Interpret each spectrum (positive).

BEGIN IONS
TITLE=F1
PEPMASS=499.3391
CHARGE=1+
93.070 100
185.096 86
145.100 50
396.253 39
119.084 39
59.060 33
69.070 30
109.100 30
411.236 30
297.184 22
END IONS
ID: By mass alone: 109.100 C8H13+, 93.070 C7H9+, 69.070 C5H9+, 59.060 C2H7N2+. RT 12.9 min.

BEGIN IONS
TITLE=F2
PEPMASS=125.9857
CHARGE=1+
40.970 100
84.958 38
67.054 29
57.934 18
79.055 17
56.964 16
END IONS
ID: Reads as inorganic or metal-containing ion. Confidence 0.80. RT 12.9 min.

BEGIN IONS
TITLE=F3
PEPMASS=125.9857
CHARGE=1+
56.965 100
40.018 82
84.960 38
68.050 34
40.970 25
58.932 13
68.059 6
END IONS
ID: Reads as inorganic or metal-containing ion. Confidence 0.80. RT 12.9 min.

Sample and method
Organism: Aspergillus section Flavi
MS platform: Agilent Quadrupole Time-of-Flight LC/MS
Extract: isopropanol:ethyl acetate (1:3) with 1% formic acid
Material: agar culture plugs
Time: 7 days
Medium: Czapek yeast agar (CYA)
Title: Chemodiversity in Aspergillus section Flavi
